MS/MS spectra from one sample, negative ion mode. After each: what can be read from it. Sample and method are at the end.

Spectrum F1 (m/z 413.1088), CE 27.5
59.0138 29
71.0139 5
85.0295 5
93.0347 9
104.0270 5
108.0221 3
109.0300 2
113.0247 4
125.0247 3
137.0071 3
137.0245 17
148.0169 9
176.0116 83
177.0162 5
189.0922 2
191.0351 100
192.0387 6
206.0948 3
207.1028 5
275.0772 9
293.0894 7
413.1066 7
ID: Likely Scopolin, COc1cc2ccc(=O)oc2cc1OC1OC(CO)C(O)C(O)C1O or a close isomer (C16H18O9, [M+CH3COO]-). Class: Coumarins and derivatives. Estimated probability 0.85.
Peak assignments: 59.0138 C2H3O2- | 71.0139 C3H3O2- | 85.0295 C4H5O2- | 93.0347 C6H5O- | 113.0247 C5H5O3- | 137.0245 C7H5O3- | 191.0351 C10H7O4- | 207.1028 C12H15O3- | 275.0772 C11H15O8- loss of C7H6O3 | 293.0894 C11H17O9- loss of C7H4O2 | 413.1066 C18H21O11- (precursor)
Chance of each structure for C16H18O9 [M+CH3COO]-: 0.35 Scopolin, COc1cc2ccc(=O)oc2cc1OC1OC(CO)C(O)C(O)C1O | 0.07 Magnolioside, COc1cc2oc(=O)ccc2cc1OC1OC(CO)C(O)C(O)C1O | 0.58 something else

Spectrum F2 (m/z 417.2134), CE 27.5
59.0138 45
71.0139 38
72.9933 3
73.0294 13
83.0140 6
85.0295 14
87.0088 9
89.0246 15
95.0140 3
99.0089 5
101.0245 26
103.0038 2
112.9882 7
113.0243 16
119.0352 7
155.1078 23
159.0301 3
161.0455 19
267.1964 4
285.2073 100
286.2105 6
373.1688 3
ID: Likely formula C20H34O9 ([M-H]-, ion C20H33O9-). Estimated probability 0.82.
Peak assignments: 59.0138 C2H3O2- | 71.0139 C3H3O2- | 73.0294 C3H5O2- | 83.0140 C4H3O2- | 85.0295 C4H5O2- | 87.0088 C3H3O3- | 89.0246 C3H5O3- | 99.0089 C4H3O3- | 101.0245 C4H5O3- | 112.9882 C4HO4- | 113.0243 C5H5O3- | 119.0352 C4H7O4- | 155.1078 C9H15O2- | 161.0455 C6H9O5- | 267.1964 C16H27O3- loss of C4H6O6 | 285.2073 C16H29O4- loss of C4H4O5

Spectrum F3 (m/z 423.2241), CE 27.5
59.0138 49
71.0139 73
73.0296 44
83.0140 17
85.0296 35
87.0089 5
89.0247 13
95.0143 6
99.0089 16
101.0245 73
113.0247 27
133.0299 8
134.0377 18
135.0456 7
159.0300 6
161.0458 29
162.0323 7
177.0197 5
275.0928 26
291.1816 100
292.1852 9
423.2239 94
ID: [M-H]- of C19H36O10; a weak lead is CCCCCCCCOC1OC(COC2OCC(O)C(O)C2O)C(O)C(O)C1O or something close to it. Class: Fatty Acyls. Estimated probability 0.69.
Peak assignments: 59.0138 C2H3O2- | 71.0139 C3H3O2- | 73.0296 C3H5O2- | 83.0140 C4H3O2- | 85.0296 C4H5O2- | 87.0089 C3H3O3- | 89.0247 C3H5O3- | 95.0143 C5H3O2- | 99.0089 C4H3O3- | 101.0245 C4H5O3- | 113.0247 C5H5O3- | 133.0299 C8H5O2- | 134.0377 C8H6O2-• | 135.0456 C8H7O2- | 159.0300 C6H7O5- | 161.0458 C6H9O5- | 177.0197 C9H5O4- | 291.1816 C14H27O6- loss of C5H8O4 | 423.2239 C19H35O10- (precursor)

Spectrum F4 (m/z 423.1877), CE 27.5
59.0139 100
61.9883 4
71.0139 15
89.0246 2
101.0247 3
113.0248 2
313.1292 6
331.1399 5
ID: Ion formula probably C18H31O11-. Estimated probability 0.70.
Peak assignments: 59.0139 C2H3O2- | 71.0139 C3H3O2- | 313.1292 C15H21O7- loss of C3H10O4 | 331.1399 C15H23O8- loss of C3H8O3

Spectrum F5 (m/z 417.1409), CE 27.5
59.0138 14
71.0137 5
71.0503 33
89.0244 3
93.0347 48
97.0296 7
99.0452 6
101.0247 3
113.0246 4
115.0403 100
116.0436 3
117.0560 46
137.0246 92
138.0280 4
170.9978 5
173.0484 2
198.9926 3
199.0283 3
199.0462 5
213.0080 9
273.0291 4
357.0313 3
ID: Likely formula C18H26O11 ([M-H]-, ion C18H25O11-). Estimated probability 0.76.
Peak assignments: 59.0138 C2H3O2- | 71.0137 C3H3O2- | 71.0503 C4H7O- | 93.0347 C6H5O- | 97.0296 C5H5O2- | 99.0452 C5H7O2- | 113.0246 C5H5O3- | 115.0403 C5H7O3- | 117.0560 C5H9O3- | 137.0246 C7H5O3- | 199.0462 C5H11O8-

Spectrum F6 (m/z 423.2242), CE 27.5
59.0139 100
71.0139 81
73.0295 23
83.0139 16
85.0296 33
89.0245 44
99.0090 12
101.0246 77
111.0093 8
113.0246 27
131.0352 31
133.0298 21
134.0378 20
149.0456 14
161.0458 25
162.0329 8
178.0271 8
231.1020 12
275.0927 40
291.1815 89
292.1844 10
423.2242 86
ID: [M-H]- of C19H36O10; a weak lead is CCCCCCCCOC1OC(COC2OCC(O)C(O)C2O)C(O)C(O)C1O or something close to it. Class: Fatty Acyls. Estimated probability 0.68.
Peak assignments: 59.0139 C2H3O2- | 71.0139 C3H3O2- | 73.0295 C3H5O2- | 83.0139 C4H3O2- | 85.0296 C4H5O2- | 89.0245 C3H5O3- | 99.0090 C4H3O3- | 101.0246 C4H5O3- | 111.0093 C5H3O3- | 113.0246 C5H5O3- | 131.0352 C5H7O4- | 133.0298 C8H5O2- | 134.0378 C8H6O2-• | 149.0456 C5H9O5- | 161.0458 C6H9O5- | 231.1020 C14H15O3- loss of C5H20O7 | 291.1815 C14H27O6- loss of C5H8O4 | 423.2242 C19H35O10- (precursor)

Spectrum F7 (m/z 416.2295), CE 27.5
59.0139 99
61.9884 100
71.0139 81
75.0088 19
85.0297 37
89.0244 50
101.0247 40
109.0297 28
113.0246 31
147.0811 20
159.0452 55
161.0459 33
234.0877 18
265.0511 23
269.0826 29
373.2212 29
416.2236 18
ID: Formula candidates: C20H34NO8- 0.81. If C20H34NO8-: fragment formulas: 161.0459 C6H9O5-, 159.0452 C10H7O2-, 147.0811 C10H11O-, 113.0246 C5H5O3-, 109.0297 C6H5O2-, 101.0247 C4H5O3-, 89.0244 C3H5O3-, 85.0297 C4H5O2-, 75.0088 C2H3O3-, 71.0139 C3H3O2-, 59.0139 C2H3O2-. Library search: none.

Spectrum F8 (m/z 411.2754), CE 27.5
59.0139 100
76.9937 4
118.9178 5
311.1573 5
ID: Likely formula C23H40O6 ([M-H]-, ion C23H39O6-). Estimated probability 0.88.
Peak assignments: 59.0139 C2H3O2-

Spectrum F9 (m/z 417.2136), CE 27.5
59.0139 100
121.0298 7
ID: Ion formula probably C20H33O9-. Estimated probability 0.66.
Peak assignments: 59.0139 C2H3O2- | 121.0298 C7H5O2-

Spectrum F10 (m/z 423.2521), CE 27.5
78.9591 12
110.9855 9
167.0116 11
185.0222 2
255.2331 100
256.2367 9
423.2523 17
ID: [M-H]- of C20H41O7P; a weak lead is CCCCCCCCCCCCCCCC(=O)OCC(O)COP(=O)(O)OC or something close to it. Class: Glycerophospholipids. Estimated probability 0.56.
Peak assignments: 78.9591 O3P- | 110.9855 CH4O4P- | 167.0116 C4H8O5P- | 255.2331 C16H31O2- loss of C4H9O5P | 423.2523 C20H40O7P- (precursor)
Chance of each structure for C20H41O7P [M-H]-: 0.56 CCCCCCCCCCCCCCCC(=O)OCC(O)COP(=O)(O)OC | 0.04 CCCCCCCCCCCCCCCC(=O)OC(CO)COP(=O)(O)OC (in silico) | 0.04 (2-methoxy-3-phosphonooxypropyl) hexadecanoate, CCCCCCCCCCCCCCCC(=O)OCC(COP(=O)(O)O)OC | 0.36 something else

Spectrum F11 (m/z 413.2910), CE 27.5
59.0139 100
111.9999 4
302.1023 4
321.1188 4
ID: Likely formula C23H42O6 ([M-H]-, ion C23H41O6-). Estimated probability 0.89.
Peak assignments: 59.0139 C2H3O2-

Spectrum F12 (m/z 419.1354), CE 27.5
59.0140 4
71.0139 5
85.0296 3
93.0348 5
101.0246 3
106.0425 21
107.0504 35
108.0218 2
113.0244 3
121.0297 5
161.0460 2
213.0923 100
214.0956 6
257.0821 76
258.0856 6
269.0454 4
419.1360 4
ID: [M-H]- of C21H24O9; a weak lead is O=C(O)c1c(O)cccc1CCc1ccc(OC2OC(CO)C(O)C(O)C2O)cc1 or something close to it. Class: Stilbenes. Estimated probability 0.63.
Peak assignments: 71.0139 C3H3O2- | 93.0348 C6H5O- | 106.0425 C7H6O-• | 107.0504 C7H7O- | 121.0297 C7H5O2- | 213.0923 C14H13O2- | 257.0821 C15H13O4- loss of C6H10O5 | 269.0454 C15H9O5- loss of C6H14O4 | 419.1360 C21H23O9- (precursor)
Chance of each structure for C21H24O9 [M-H]-: 0.63 O=C(O)c1c(O)cccc1CCc1ccc(OC2OC(CO)C(O)C(O)C2O)cc1 | 0.37 something else

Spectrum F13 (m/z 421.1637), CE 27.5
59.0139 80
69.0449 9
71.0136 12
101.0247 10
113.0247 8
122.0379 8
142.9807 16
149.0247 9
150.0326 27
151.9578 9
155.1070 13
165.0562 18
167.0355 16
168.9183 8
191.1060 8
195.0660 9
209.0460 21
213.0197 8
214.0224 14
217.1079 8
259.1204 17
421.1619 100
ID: Small ions: 113.0247 C5H5O3-, 101.0247 C4H5O3-, 71.0136 C3H3O2-, 59.0139 C2H3O2-. No formula scored well. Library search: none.

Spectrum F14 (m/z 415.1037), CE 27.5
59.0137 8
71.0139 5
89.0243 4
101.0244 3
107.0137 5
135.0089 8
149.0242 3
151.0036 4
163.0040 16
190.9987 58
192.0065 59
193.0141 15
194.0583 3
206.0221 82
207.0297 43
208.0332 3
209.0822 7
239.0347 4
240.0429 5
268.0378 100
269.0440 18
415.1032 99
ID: [M-H]- of C21H20O9; a weak lead is Cleomiscosin C, COc1cc(C2Oc3c(OC)cc4ccc(=O)oc4c3OC2CO)cc(OC)c1O or something close to it. Estimated probability 0.51.
Peak assignments: 59.0137 C2H3O2- | 71.0139 C3H3O2- | 193.0141 C9H5O5- | 206.0221 C10H6O5-• | 207.0297 C10H7O5- | 209.0822 C11H13O4- | 268.0378 C15H8O5-• | 415.1032 C21H19O9- (precursor)
Chance of each structure for C21H20O9 [M-H]-: 0.08 Cleomiscosin C, COc1cc(C2Oc3c(OC)cc4ccc(=O)oc4c3OC2CO)cc(OC)c1O | 0.03 Aleuritin, COc1cc(C2Oc3c(OC)cc4oc(=O)ccc4c3OC2CO)cc(OC)c1O | 0.89 something else

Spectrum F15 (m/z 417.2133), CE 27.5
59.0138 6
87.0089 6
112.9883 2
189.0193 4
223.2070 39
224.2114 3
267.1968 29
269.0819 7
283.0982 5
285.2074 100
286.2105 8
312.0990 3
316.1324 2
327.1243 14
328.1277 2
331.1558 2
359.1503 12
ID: Ion formula probably C20H33O9-. Estimated probability 0.57.
Peak assignments: 59.0138 C2H3O2- | 87.0089 C3H3O3- | 223.2070 C15H27O- loss of C5H6O8 | 267.1968 C16H27O3- loss of C4H6O6 | 285.2074 C16H29O4- loss of C4H4O5

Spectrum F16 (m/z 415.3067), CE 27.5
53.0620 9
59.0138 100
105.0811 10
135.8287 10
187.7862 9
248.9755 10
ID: Ion formula probably C23H43O6-. Estimated probability 0.83.
Peak assignments: 59.0138 C2H3O2-

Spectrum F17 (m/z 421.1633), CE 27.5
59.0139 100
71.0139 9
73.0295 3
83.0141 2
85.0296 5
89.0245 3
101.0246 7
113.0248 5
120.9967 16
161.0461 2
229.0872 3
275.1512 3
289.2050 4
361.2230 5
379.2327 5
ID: Small ions: 101.0246 C4H5O3-, 71.0139 C3H3O2-, 59.0139 C2H3O2-. No formula scored well. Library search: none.

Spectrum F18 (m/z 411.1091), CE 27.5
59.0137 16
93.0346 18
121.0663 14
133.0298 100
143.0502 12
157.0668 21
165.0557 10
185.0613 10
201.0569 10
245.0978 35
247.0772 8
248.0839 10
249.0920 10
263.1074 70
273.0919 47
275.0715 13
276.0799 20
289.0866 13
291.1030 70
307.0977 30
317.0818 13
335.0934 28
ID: Ion formula probably C22H19O8-. Estimated probability 0.83.
Peak assignments: 59.0137 C2H3O2- | 93.0346 C6H5O- | 121.0663 C8H9O- | 133.0298 C8H5O2- | 143.0502 C10H7O- | 157.0668 C11H9O- | 165.0557 C9H9O3- | 185.0613 C12H9O2- | 201.0569 C12H9O3- | 245.0978 C18H13O- loss of C4H6O7 | 247.0772 C17H11O2- loss of C5H8O6 | 248.0839 C17H12O2-• | 249.0920 C17H13O2- loss of C5H6O6 | 263.1074 C18H15O2- loss of C4H4O6 | 273.0919 C19H13O2- loss of C3H6O6 | 275.0715 C18H11O3- loss of C4H8O5 | 276.0799 C18H12O3-• | 289.0866 C19H13O3- loss of C3H6O5 | 291.1030 C19H15O3- loss of C3H4O5 | 307.0977 C19H15O4- loss of C3H4O4 | 317.0818 C20H13O4- loss of C2H6O4 | 335.0934 C20H15O5- loss of C2H4O3

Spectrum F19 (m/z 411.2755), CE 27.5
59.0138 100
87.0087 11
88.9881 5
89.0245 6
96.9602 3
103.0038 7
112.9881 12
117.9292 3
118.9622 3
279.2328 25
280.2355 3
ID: Likely formula C23H40O6 ([M-H]-, ion C23H39O6-). Estimated probability 0.82.
Peak assignments: 59.0138 C2H3O2- | 87.0087 C3H3O3- | 88.9881 C2HO4- | 89.0245 C3H5O3- | 103.0038 C3H3O4- | 112.9881 C4HO4- | 279.2328 C18H31O2- loss of C5H8O4
Chance of each structure: 0.12 patagonicol, C=C1CCC(C(C)C)C2C1C1CC(C)(O)C(OCC)CCC(C)(O)C2O1 as [M+HCOO]- | 0.03 Montanol, CC(=CC(=O)C(C)CCCC1(C)OCC(=CCO)CCC1O)C(C)C as [M+CH3COO]- | 0.85 something else

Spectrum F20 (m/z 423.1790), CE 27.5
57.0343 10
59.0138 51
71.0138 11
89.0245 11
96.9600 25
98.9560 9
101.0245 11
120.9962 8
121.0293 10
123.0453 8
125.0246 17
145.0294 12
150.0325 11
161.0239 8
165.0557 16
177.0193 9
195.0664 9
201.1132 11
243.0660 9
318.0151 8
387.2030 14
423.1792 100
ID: Mass differences fit HCl to 387.2030. Small ions: 125.0246 C6H5O3-, 123.0453 C7H7O2-, 101.0245 C4H5O3-, 89.0245 C3H5O3-, 71.0138 C3H3O2-, 59.0138 C2H3O2-, 57.0343 C3H5O-. Formula candidates: C17H31N2O8S- 0.09. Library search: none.

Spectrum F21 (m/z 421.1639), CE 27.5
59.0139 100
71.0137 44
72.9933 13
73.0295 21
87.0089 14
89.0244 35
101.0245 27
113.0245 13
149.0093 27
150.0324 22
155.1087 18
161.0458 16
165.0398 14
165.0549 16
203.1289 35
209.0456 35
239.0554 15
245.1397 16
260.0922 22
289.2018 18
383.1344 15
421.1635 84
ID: Small ions: 155.1087 C9H15O2-, 113.0245 C5H5O3-, 101.0245 C4H5O3-, 89.0244 C3H5O3-, 87.0089 C3H3O3-, 73.0295 C3H5O2-, 72.9933 C2HO3-, 71.0137 C3H3O2-, 59.0139 C2H3O2-. No formula scored well. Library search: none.

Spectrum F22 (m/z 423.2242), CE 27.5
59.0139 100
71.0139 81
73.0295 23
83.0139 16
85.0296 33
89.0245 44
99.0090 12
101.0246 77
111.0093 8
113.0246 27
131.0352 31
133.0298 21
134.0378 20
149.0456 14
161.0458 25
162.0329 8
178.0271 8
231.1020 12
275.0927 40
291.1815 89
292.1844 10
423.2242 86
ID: [M-H]- of C19H36O10; a weak lead is CCCCCCCCOC1OC(COC2OCC(O)C(O)C2O)C(O)C(O)C1O or something close to it. Estimated probability 0.68.
Peak assignments: 59.0139 C2H3O2- | 71.0139 C3H3O2- | 73.0295 C3H5O2- | 83.0139 C4H3O2- | 85.0296 C4H5O2- | 89.0245 C3H5O3- | 99.0090 C4H3O3- | 101.0246 C4H5O3- | 111.0093 C5H3O3- | 113.0246 C5H5O3- | 131.0352 C5H7O4- | 133.0298 C8H5O2- | 134.0378 C8H6O2-• | 149.0456 C5H9O5- | 161.0458 C6H9O5- | 231.1020 C14H15O3- loss of C5H20O7 | 291.1815 C14H27O6- loss of C5H8O4 | 423.2242 C19H35O10- (precursor)

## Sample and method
Organism listed for the study: Clematis chinensis
Acquired on: Q Exactive
Study: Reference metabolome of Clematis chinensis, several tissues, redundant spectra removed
